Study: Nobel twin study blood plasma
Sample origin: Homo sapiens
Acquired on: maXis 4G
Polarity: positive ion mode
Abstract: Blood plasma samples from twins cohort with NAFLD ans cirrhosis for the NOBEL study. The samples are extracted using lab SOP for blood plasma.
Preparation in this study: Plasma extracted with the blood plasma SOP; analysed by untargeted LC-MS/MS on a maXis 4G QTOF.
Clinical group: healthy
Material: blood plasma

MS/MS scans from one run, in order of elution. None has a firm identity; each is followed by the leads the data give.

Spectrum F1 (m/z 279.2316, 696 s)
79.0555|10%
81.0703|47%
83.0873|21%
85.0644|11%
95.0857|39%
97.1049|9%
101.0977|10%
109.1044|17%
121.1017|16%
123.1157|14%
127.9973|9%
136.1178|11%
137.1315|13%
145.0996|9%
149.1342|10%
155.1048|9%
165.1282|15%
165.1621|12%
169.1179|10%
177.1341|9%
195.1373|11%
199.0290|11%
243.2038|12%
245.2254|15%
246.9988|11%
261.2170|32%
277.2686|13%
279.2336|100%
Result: By mass alone: 95.0857 C7H11+, 85.0644 C5H9O+.

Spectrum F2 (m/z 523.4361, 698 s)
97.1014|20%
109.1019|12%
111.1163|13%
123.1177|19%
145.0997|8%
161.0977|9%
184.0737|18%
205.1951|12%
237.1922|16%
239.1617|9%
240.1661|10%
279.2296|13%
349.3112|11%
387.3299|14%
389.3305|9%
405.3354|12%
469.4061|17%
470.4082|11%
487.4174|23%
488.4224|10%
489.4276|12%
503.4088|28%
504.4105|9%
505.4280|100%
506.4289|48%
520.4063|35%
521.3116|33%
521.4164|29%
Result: Tentative composition C32H59O5+. This scan alone may not settle the call.

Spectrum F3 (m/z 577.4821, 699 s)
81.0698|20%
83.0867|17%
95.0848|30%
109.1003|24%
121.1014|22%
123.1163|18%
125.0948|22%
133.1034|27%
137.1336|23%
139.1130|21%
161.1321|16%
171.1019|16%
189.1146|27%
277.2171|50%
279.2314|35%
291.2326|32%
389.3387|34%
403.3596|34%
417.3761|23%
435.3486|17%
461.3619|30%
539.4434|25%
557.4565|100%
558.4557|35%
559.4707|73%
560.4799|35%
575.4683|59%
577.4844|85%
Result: Tentative composition C36H65O5+. This scan alone may not settle the call.

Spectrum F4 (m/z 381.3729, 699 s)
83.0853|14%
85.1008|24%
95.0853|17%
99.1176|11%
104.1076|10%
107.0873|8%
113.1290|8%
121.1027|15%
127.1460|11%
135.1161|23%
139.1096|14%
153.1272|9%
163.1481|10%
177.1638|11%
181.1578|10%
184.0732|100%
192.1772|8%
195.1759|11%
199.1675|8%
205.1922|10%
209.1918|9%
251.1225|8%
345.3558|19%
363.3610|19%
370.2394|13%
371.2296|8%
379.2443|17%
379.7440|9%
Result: Losses from the precursor: H2O to 363.3610. By mass alone: 163.1481 C12H19+, 153.1272 C10H17O+, 135.1161 C10H15+, 95.0853 C7H11+, 85.1008 C6H13+, 83.0853 C6H11+.

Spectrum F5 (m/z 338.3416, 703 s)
81.0699|4% <C6H9+>
83.0850|8% <C6H11+>
85.1000|2%
95.0852|4% <C7H11+>
97.0648|3% <C6H9O+>
97.1010|7% <C7H13+>
100.0752|4% <C5H10NO+>
109.1009|3% <C8H13+>
111.0808|2% <C7H11O+>
111.1159|5% <C8H15+>
114.0914|5% <C6H12NO+>
121.1012|3% <C9H13+>
123.1171|3% <C9H15+>
125.1326|2% <C9H17+>
128.1075|3% <C7H14NO+>
135.1165|4% <C10H15+>
142.1226|2% <C8H16NO+>
149.1327|5% <C11H17+>
163.1485|2% <C12H19+>
170.1540|2% <C10H20NO+>
177.1640|2% <C13H21+>
184.1700|2% <C11H22NO+>
240.2328|2% <C15H30NO+ (C7H14 lost)>
268.2666|2%
303.3050|10% <C22H39+ (H2O + NH3 lost)>
321.3153|22% <C22H41O+ (NH3 lost)>
322.3185|3%
338.3420|100% <precursor>
Result: Tentatively the lipid FA 22:1 amide (C22H43NO, [M+H]+).

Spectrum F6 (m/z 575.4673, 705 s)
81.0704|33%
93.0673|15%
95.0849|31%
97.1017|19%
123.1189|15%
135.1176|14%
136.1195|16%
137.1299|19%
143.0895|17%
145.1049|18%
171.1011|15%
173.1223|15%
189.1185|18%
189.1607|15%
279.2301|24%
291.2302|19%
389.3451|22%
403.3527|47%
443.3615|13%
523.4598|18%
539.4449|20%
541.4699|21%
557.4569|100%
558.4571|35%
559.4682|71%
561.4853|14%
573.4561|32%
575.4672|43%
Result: The ion is C36H63O5+. This scan alone may not settle the call.

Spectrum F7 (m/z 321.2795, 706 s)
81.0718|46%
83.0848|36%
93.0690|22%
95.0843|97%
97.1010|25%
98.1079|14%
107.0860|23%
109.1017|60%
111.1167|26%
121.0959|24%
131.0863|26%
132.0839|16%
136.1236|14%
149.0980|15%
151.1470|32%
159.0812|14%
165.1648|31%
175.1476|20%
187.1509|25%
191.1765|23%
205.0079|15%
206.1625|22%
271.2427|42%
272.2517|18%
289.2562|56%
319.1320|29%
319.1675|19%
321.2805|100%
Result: By mass alone: 111.1167 C8H15+, 97.1010 C7H13+.

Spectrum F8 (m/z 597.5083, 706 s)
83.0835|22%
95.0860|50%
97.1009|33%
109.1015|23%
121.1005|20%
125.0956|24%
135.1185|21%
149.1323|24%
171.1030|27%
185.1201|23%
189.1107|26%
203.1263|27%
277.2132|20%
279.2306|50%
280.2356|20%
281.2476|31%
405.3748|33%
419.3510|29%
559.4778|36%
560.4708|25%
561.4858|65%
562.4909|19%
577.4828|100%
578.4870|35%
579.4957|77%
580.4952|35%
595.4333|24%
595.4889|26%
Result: Tentative composition C36H69O6+.
